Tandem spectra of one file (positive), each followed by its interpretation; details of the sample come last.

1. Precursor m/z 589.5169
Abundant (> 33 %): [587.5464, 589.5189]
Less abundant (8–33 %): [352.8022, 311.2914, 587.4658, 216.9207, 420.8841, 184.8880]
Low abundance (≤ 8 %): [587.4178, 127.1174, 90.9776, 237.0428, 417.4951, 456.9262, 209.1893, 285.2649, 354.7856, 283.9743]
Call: Tentative composition C36H70NaO4+. A better scan would help confirm this. Much of the strong signal is not assigned to this ion. Retention 9.4 min.

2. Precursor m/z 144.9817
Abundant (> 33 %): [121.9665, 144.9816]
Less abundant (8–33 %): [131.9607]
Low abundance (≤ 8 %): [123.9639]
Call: Likely inorganic or metal-containing ion. Confidence 0.80. Retention 9.4 min.

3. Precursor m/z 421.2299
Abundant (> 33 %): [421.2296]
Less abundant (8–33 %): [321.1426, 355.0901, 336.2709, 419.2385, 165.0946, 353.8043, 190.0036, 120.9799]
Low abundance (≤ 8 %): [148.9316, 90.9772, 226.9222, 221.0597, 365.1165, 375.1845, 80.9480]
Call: [M+Na]+ of C18H39O7P; best candidate, uncertain: Tri(butoxyethyl)phosphate, CCCCOCCOP(=O)(OCCOCCCC)OCCOCCCC. Retention 9.5 min.

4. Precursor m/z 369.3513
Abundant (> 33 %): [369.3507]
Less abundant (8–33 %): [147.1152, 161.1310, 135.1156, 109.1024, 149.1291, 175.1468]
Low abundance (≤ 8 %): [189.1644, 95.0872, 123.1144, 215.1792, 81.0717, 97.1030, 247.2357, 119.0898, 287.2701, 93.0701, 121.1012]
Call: Ion formula C27H45+; adduct and structure open. A better scan would help confirm this. Retention 9.5 min.

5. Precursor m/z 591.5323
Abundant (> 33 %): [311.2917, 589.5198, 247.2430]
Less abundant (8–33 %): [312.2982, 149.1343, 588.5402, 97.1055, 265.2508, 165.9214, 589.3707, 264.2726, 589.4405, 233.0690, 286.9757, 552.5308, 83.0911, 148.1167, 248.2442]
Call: Tentative composition C38H71O4+. Confidence 0.72. Retention 9.5 min.
Possible structures for C38H70O4 [M+H]+ (probability): Polyoxyethylene dioleate, CCCCCCCCC=CCCCCCCCC(=O)OCCOC(=O)CCCCCCCC=CCCCCCCCC (25%); 3-octadec-9-enoyloxyicos-11-enoic acid, CCCCCCCCC=CCCCCCCCC(=O)OC(CCCCCCCC=CCCCCCCCC)CC(=O)O (10%); 9-[(11Z,14Z)-henicosa-11,14-dienoyl]oxyheptadecanoic acid, CCCCCCC=CCC=CCCCCCCCCCC(=O)OC(CCCCCCCC)CCCCCCCC(=O)O (5%); not listed (60%)

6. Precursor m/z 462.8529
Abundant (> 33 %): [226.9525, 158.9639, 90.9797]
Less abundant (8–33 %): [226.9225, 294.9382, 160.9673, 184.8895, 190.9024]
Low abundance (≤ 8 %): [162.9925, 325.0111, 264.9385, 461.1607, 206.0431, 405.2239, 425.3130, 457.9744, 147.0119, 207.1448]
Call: Likely inorganic or metal-containing ion. Confidence 0.80. Retention 9.6 min.

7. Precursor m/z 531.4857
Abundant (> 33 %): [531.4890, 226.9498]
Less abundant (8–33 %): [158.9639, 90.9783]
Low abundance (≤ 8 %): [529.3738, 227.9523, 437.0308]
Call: Ion formula C32H64N2NaO2+; adduct and structure open. This ion alone may not settle the call. Retention 9.6 min.

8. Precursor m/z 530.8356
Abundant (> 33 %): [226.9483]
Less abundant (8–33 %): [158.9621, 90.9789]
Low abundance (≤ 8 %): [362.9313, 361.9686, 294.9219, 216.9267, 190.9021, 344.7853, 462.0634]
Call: Likely inorganic or metal-containing ion. Confidence 0.80. Retention 9.6 min.

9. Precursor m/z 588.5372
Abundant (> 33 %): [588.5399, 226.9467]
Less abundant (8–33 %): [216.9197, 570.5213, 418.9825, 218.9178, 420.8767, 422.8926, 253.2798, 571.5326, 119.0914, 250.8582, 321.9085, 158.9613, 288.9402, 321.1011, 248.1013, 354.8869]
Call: Tentative composition C38H70NO3+. A better scan would help confirm this. Retention 9.6 min.

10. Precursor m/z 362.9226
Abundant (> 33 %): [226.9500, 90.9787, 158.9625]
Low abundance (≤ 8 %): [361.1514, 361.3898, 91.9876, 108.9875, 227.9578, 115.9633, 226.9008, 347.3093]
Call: Likely inorganic or metal-containing ion. Confidence 0.80. Retention 9.7 min.

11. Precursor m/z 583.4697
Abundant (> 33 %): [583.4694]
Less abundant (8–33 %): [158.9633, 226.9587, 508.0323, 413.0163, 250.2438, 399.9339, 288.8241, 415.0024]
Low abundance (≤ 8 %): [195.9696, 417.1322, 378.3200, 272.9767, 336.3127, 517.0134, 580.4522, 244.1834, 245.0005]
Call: Tentative composition C36H64NaO4+. This ion alone may not settle the call. Retention 9.7 min.

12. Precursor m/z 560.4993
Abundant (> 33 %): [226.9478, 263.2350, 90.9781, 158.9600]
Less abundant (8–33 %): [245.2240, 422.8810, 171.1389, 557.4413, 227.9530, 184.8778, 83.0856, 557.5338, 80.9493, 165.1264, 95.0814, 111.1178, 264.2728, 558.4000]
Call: Tentative composition C36H66NO3+. A better scan would help confirm this. Retention 9.7 min.

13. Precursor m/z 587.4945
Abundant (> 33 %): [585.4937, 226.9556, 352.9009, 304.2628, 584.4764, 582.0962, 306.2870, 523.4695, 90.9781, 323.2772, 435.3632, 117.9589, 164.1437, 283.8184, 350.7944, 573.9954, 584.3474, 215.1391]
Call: Tentative composition C36H68NaO4+. This ion alone may not settle the call. Retention 9.7 min.

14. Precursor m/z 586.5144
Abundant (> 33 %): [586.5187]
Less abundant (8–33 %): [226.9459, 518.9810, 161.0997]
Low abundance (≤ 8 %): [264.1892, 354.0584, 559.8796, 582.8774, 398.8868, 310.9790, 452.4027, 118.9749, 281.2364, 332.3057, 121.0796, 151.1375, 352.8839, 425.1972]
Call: Ion formula C36H69NNaO3+; adduct and structure open. This ion alone may not settle the call. Retention 9.8 min.

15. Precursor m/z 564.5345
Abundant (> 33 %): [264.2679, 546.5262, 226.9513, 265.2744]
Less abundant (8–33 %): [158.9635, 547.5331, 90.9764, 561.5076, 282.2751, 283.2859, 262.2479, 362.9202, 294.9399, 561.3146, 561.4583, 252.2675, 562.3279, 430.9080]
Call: Losses from the precursor: H2O to 546.5262. Probably Cer 36:2;O2, C36H69NO3, as [M+H]+. Confidence 0.74. Retention 9.8 min.

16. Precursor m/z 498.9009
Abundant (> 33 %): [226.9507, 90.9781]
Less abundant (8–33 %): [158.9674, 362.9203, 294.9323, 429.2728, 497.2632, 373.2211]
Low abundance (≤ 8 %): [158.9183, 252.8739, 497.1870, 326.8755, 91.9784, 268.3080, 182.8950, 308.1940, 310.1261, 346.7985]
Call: Likely inorganic or metal-containing ion. A better scan would help confirm this. Confidence 0.73. Retention 9.9 min.

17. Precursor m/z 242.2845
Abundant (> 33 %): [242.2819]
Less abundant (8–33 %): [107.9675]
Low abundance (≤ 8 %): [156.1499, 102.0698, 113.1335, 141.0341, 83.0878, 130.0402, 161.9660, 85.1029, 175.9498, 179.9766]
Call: Tentative composition C16H36N+. Retention 9.9 min.

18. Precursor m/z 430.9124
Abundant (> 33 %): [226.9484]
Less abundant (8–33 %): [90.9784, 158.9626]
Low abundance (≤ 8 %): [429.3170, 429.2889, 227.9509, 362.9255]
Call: Likely inorganic or metal-containing ion. Confidence 0.80. Retention 10.0 min.

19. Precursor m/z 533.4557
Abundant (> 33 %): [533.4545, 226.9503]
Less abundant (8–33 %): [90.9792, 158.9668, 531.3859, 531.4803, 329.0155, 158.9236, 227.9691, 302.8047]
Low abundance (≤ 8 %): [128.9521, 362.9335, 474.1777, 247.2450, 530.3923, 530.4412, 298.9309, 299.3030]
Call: Ion formula C32H62NaO4+; adduct and structure open. This ion alone may not settle the call. Retention 10.0 min.

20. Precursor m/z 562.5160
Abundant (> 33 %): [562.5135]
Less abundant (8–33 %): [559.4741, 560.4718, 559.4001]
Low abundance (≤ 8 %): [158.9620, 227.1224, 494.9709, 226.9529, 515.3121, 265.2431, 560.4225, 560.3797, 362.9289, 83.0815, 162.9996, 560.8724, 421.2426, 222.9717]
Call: No formula scored well. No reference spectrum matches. Retention 10.0 min.

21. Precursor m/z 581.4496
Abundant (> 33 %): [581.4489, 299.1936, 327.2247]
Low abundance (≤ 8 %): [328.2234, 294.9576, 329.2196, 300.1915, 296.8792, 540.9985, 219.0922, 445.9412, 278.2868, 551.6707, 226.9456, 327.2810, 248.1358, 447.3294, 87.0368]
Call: Tentative composition C36H62NaO4+. A better scan would help confirm this. Retention 10.0 min.

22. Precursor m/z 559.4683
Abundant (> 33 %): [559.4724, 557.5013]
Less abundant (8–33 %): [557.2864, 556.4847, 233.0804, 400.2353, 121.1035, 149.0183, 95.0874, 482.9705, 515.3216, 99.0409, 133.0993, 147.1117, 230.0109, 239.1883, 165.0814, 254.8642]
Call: Tentative composition C36H63O4+. A better scan would help confirm this. Much of the strong signal is not assigned to this ion. Retention 10.0 min.

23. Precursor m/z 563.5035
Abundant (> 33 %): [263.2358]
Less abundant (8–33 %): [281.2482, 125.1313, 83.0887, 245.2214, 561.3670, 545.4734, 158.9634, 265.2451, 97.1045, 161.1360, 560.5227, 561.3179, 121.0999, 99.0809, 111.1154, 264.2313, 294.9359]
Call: Tentative composition C36H67O4+. Much of the strong signal is not assigned to this ion. Retention 10.1 min.

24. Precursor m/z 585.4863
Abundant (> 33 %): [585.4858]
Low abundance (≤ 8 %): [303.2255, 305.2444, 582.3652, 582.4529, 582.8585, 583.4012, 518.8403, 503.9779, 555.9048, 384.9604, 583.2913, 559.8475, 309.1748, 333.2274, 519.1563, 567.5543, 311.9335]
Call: Ion formula C36H66NaO4+; adduct and structure open. A better scan would help confirm this. Retention 10.1 min.

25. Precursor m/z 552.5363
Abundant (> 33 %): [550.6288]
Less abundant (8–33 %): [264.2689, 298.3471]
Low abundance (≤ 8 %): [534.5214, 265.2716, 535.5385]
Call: Tentative composition C35H70NO3+. Much of the strong signal is not assigned to this ion. Retention 10.1 min.

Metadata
Organism: Homo sapiens
Instrument: impact
Extract: ethanol-water (9:1)
Method: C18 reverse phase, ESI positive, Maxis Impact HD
Material: feces
Time: day 18
Clinical group: healthy
Title: Malawi Legume Study
Repository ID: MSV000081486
